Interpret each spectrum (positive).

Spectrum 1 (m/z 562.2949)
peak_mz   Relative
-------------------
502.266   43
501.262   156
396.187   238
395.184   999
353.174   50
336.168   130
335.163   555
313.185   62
Tentative formulas, best first: C30H45NO7P+, score 0.15. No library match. tR 489 s.

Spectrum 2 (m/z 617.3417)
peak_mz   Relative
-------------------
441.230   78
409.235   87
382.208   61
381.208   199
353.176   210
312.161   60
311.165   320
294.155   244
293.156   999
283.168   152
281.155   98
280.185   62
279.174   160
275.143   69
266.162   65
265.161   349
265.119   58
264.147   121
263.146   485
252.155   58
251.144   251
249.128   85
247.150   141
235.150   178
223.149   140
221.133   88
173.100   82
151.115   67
Best ion formula, uncertain: C33H49N2O9+. Another ion of the same compound would help confirm this. Confidence 0.74. tR 479 s.

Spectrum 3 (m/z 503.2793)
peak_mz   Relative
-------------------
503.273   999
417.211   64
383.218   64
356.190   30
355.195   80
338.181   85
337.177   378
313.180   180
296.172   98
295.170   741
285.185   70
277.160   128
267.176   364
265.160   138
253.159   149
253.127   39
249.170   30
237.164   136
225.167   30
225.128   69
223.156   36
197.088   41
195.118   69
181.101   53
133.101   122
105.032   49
Best ion formula, uncertain: C30H40NaO5+. This scan alone may not settle the call. Confidence 0.52. tR 512 s.

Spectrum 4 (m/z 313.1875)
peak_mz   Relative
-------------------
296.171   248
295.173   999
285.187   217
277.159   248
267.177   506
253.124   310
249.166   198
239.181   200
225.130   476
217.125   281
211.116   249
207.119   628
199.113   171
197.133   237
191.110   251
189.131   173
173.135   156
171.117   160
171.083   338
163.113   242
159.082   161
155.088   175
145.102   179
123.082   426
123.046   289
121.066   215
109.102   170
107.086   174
Best ion formula, uncertain: C13H29O8+. May be an in-source fragment. tR 498 s.

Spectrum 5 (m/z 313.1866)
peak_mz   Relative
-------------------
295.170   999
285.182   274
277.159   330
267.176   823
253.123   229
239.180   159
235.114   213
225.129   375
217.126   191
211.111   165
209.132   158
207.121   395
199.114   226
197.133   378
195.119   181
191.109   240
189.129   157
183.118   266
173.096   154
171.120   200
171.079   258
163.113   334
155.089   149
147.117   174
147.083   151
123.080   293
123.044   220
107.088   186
Tentative formulas, best first: C17H29O3S+, score 0.19. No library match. tR 477 s.

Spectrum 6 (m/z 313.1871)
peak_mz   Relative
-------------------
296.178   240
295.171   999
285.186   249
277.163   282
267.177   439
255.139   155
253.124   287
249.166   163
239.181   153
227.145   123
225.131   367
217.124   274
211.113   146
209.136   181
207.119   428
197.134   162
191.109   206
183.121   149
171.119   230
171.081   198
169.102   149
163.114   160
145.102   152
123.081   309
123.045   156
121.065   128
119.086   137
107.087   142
By mass alone: 107.087 C8H11+. No confident formula. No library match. tR 483 s.

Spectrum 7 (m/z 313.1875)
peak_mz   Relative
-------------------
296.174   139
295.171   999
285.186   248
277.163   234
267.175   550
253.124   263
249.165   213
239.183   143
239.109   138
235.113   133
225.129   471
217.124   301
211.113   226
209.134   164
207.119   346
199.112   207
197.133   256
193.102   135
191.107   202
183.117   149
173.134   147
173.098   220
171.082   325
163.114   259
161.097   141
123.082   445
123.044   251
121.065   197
By mass alone: 123.082 C8H11O+. No confident formula. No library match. tR 491 s.

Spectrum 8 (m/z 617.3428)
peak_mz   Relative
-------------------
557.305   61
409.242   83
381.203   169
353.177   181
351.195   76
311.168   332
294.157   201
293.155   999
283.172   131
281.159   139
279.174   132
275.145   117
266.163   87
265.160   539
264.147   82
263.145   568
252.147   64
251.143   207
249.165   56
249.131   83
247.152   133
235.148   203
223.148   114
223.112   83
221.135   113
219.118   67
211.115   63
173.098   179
Best ion formula, uncertain: C33H49N2O9+. Another ion of the same compound would help confirm this. Confidence 0.88. tR 482 s.

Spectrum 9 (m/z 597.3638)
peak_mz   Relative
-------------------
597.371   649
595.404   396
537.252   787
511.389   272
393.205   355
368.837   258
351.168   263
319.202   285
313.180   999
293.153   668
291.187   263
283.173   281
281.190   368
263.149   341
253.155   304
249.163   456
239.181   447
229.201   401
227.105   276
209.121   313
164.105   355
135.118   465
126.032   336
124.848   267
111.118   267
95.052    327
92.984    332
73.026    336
By mass alone: 135.118 C10H15+, 111.118 C8H15+. No confident formula. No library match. tR 488 s.

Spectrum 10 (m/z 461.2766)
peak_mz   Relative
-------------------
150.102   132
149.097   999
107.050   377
Tentative formulas, best first: C24H37N4O5+, score 0.10. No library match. tR 498 s.

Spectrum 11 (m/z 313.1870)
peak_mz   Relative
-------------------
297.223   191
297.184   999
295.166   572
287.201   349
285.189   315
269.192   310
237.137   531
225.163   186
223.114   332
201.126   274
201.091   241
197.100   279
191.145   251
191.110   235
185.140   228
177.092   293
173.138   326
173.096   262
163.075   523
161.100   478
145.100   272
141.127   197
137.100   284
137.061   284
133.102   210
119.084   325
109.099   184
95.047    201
No confident formula. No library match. tR 515 s.

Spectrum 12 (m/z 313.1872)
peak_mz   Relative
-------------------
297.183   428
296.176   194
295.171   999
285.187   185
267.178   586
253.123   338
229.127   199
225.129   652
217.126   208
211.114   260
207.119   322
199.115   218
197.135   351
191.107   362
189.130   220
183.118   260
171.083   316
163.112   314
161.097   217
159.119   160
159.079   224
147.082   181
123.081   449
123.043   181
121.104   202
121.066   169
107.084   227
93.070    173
Best ion formula, uncertain: C13H29O8+. May be an in-source fragment. tR 502 s.

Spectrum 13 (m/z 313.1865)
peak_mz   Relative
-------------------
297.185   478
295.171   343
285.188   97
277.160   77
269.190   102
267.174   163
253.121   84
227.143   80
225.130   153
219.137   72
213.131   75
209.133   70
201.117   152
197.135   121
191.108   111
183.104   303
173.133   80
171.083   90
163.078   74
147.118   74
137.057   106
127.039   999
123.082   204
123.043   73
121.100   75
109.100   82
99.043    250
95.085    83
Tentative formulas, best first: C17H29O3S+, score 0.15. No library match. tR 525 s.

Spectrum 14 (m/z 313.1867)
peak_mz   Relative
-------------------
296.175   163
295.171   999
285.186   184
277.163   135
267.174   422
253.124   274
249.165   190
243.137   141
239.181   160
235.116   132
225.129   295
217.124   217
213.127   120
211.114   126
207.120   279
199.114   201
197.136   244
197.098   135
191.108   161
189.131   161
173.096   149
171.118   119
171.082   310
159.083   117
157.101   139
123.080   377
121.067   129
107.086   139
Precursor loses 2 H2O to 277.163. By mass alone: 107.086 C8H11+. No confident formula. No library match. tR 478 s.

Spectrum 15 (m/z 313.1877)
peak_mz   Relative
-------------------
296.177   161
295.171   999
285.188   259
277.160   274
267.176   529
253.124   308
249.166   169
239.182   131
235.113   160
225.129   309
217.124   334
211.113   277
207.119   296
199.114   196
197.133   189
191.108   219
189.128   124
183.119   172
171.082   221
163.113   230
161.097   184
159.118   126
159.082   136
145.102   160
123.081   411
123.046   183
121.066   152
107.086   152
By mass alone: 107.086 C8H11+. No confident formula. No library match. tR 492 s.

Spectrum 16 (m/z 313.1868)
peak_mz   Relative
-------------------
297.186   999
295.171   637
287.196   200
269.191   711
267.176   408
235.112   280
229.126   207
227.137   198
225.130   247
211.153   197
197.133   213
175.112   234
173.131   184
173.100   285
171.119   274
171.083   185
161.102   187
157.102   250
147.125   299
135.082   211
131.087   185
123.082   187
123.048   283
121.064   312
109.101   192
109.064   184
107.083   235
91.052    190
By mass alone: 147.125 C5H15N4O+, 123.082 C8H11O+. Tentative formulas, best first: C17H29O3S+, score 0.16. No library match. tR 504 s.

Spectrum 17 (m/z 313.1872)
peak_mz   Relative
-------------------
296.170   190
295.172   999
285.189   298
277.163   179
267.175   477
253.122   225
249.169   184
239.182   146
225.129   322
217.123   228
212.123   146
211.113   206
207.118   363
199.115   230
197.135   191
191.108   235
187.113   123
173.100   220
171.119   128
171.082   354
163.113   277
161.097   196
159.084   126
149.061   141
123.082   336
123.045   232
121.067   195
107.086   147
Precursor loses CH2O2 + H2O to 249.169. By mass alone: 107.086 C8H11+. No confident formula. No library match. tR 480 s.

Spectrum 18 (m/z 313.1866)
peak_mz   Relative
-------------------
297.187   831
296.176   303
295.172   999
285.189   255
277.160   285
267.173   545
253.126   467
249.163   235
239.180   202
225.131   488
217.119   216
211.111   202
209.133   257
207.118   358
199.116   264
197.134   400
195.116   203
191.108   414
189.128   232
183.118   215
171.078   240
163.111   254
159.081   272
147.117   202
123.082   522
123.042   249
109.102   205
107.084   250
Precursor loses CO to 285.189. By mass alone: 109.102 C8H13+. No confident formula. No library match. tR 503 s.

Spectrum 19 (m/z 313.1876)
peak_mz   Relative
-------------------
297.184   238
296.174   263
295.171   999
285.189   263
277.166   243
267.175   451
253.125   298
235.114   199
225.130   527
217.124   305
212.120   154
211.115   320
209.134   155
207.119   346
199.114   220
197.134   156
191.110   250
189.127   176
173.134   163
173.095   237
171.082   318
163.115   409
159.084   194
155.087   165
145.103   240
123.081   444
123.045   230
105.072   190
Precursor loses 2 H2O to 277.166. Best ion formula, uncertain: C13H29O8+. May be an in-source fragment. tR 501 s.

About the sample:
Source: Euphorbia myrsinites
Instrument: Maxis II q-TOF
Preparation in this study: Plant extracts analysed on a Maxis II q-TOF with MS2 acquisition; solvent blanks and pooled QC injections interspersed.
Study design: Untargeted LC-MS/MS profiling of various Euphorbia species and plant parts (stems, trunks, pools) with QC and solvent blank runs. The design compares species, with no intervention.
Material: stem
Data set: Various plant parts
